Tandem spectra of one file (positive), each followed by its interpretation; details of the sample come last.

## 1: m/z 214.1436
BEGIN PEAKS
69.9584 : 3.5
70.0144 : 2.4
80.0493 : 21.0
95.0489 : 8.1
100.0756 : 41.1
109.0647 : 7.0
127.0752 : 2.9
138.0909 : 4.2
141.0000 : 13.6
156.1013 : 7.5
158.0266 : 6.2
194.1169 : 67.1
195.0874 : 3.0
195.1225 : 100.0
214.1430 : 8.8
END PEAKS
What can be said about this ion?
Tentative composition C11H20NO3+.

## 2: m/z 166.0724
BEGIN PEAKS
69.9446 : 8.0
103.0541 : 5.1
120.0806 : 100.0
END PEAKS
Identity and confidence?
Tentative composition C6H8N5O+. Some main peaks are unassigned, so the spectrum may be mixed.

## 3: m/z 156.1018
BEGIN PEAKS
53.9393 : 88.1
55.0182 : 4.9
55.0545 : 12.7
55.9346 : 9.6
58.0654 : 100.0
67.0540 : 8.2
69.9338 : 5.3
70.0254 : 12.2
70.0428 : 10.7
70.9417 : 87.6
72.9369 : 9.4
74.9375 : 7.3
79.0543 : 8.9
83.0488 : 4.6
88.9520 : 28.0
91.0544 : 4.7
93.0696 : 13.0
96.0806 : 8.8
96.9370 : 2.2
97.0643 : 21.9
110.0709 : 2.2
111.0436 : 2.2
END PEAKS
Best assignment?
Likely formula C8H13NO2 ([M+H]+, ion C8H14NO2+). Some main peaks are unassigned, so the spectrum may be mixed.

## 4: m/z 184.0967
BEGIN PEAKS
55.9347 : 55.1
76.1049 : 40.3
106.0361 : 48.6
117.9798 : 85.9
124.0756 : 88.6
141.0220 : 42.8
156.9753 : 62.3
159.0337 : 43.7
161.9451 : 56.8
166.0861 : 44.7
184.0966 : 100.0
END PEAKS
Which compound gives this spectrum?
Likely formula C9H13NO3 ([M+H]+, ion C9H14NO3+). Some main peaks are unassigned, so the spectrum may be mixed.

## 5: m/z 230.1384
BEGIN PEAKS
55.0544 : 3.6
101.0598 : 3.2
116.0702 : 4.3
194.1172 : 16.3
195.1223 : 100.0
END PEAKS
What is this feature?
Tentative composition C11H20NO4+. Some main peaks are unassigned, so the spectrum may be mixed.

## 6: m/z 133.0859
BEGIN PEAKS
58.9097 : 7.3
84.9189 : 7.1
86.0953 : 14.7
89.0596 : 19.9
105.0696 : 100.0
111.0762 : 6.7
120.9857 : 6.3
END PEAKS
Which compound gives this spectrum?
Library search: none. No formula scored well. Small ions: 89.0596 C4H9O2+.

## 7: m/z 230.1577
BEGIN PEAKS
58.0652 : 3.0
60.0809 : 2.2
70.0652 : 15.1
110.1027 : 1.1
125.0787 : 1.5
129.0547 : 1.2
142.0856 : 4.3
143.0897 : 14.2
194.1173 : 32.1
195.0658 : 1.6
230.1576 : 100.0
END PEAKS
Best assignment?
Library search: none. No formula scored well. Small ions: 70.0652 C4H8N+, 60.0809 C3H10N+, 58.0652 C3H8N+.

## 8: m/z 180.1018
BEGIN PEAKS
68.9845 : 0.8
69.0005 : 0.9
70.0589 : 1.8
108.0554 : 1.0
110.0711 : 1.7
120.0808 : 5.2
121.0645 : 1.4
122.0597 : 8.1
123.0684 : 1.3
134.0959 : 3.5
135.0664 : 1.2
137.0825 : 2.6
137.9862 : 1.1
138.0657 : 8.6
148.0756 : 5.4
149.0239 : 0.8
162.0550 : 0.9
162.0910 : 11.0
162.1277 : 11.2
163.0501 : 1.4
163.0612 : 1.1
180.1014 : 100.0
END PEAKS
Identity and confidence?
Likely formula C10H13NO2 ([M+H]+, ion C10H14NO2+). Confidence 0.83.
Peak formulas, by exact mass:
- 120.0808 = C8H10N+
- 121.0645 = C8H9O+
- 122.0597 = C7H8NO+
- 123.0684 = C7H9NO+•
- 134.0959 = C9H12N+
- 137.0825 = C8H11NO+•
- 148.0756 = C9H10NO+
- 162.0910 = C10H12NO+
- 180.1014 = C10H14NO2+ (precursor)

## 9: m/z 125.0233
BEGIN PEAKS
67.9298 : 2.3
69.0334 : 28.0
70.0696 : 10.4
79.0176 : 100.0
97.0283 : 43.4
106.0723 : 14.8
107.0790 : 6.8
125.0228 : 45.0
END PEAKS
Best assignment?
Likely formula C6H4O3 ([M+H]+, ion C6H5O3+). Confidence 0.85.
Peak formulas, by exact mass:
- 69.0334 = C4H5O+
- 79.0176 = C5H3O+
- 97.0283 = C5H5O2+
- 125.0228 = C6H5O3+ (precursor)
Chance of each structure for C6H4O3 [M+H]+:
- 30% 2,5-Furandicarboxaldehyde, O=Cc1ccc(C=O)o1
- 13% 2-oxopyran-4-carbaldehyde, O=Cc1ccoc(=O)c1
- 10% oxepine-2,7-dione, O=c1ccccc(=O)o1
- 9% 7,8-dioxabicyclo[4.2.0]octa-1,3,5-trien-2-ol, Oc1cccc2ooc12
- 4% O=c1ccccoc1=O (in silico)
- 34% not listed

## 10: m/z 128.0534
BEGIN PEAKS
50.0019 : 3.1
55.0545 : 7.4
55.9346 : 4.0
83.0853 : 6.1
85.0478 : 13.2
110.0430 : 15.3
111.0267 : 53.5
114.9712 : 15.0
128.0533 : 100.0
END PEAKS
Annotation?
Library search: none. No formula scored well. Neutral losses: NH3 to 111.0267, H2O to 110.0430, HNCO to 85.0478. Small ions: 55.0545 C4H7+.

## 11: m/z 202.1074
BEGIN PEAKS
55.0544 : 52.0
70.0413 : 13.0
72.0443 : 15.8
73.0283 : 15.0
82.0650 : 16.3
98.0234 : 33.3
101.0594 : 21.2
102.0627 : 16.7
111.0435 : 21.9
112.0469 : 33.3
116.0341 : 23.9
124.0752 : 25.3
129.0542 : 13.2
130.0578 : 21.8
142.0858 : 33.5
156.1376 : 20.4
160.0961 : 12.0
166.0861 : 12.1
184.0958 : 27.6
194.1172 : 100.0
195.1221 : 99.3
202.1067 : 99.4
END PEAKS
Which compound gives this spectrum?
Tentative composition C9H16NO4+. The call may need more than this one scan. Confidence 0.72.
Peak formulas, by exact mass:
- 55.0544 = C4H7+
- 72.0443 = C3H6NO+
- 73.0283 = C3H5O2+
- 82.0650 = C5H8N+
- 98.0234 = C4H4NO2+
- 101.0594 = C5H9O2+
- 111.0435 = C6H7O2+
- 116.0341 = C4H6NO3+
- 124.0752 = C7H10NO+
- 129.0542 = C6H9O3+
- 142.0858 = C7H12NO2+
- 160.0961 = C7H14NO3+
- 166.0861 = C9H12NO2+
- 184.0958 = C9H14NO3+
- 202.1067 = C9H16NO4+ (precursor)

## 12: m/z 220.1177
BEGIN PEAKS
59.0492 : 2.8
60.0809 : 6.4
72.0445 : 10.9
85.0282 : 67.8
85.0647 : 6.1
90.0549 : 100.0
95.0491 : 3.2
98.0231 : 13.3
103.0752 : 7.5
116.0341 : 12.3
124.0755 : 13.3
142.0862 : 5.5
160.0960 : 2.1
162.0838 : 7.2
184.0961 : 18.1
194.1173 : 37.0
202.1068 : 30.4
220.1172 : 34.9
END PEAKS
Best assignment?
Likely pantothenic acid, CC(C)(CO)C(O)C(=O)NCCC(=O)O (C9H17NO5, [M+H]+). Confidence 0.82.
Peak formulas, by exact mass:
- 60.0809 = C3H10N+
- 72.0445 = C3H6NO+
- 85.0282 = C4H5O2+
- 85.0647 = C5H9O+
- 90.0549 = C3H8NO2+
- 98.0231 = C4H4NO2+
- 103.0752 = C5H11O2+ (*C(O)C(C)(C)CO)
- 116.0341 = C4H6NO3+ (*C(=O)NCCC(=O)O)
- 124.0755 = C7H10NO+
- 142.0862 = C7H12NO2+
- 184.0961 = C9H14NO3+
- 202.1068 = C9H16NO4+
- 220.1172 = C9H18NO5+ (precursor)
Chance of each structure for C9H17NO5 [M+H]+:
- 82% pantothenic acid, CC(C)(CO)C(O)C(=O)NCCC(=O)O
- 18% not listed

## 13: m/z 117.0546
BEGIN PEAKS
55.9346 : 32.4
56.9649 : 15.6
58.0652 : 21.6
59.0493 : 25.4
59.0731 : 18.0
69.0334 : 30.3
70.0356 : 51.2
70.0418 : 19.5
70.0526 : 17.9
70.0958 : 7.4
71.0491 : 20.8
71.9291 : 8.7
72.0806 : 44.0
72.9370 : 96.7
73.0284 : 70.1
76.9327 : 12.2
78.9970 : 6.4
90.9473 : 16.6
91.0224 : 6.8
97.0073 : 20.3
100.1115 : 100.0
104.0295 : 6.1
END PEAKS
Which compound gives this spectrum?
Likely formula C5H8O3 ([M+H]+, ion C5H9O3+). Some main peaks are unassigned, so the spectrum may be mixed.

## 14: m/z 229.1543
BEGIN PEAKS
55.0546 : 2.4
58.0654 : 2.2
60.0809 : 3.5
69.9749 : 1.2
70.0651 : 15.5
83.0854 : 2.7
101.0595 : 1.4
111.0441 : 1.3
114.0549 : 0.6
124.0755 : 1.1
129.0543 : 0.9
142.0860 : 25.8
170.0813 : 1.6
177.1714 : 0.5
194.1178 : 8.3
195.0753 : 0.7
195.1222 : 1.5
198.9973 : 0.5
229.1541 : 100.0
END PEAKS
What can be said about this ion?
[M]+ of C11H21N2O3; best candidate, uncertain: Tmap, CC(C(=O)N1CCCC1C(=O)[O-])[N+](C)(C)C. Confidence 0.67.
Peak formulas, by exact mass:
- 55.0546 = C4H7+
- 58.0654 = C3H8N+
- 60.0809 = C3H10N+
- 70.0651 = C4H8N+
- 83.0854 = C6H11+
- 101.0595 = C5H9O2+
- 111.0441 = C6H7O2+
- 124.0755 = C7H10NO+
- 142.0860 = C7H12NO2+
- 170.0813 = C8H12NO3+
- 194.1178 = C11H16NO2+
- 229.1541 = C11H21N2O3+ (precursor)
Chance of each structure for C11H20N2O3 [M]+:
- 67% Tmap, CC(C(=O)N1CCCC1C(=O)[O-])[N+](C)(C)C
- 33% not listed

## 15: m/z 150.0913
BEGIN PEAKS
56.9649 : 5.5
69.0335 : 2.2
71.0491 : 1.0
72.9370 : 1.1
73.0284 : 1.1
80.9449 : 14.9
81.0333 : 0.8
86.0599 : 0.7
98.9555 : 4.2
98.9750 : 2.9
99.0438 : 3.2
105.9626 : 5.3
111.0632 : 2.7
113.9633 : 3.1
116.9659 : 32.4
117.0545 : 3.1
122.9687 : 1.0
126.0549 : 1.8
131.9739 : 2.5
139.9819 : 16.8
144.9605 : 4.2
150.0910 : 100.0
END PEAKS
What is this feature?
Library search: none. No formula scored well. Small ions: 69.0335 C4H5O+.
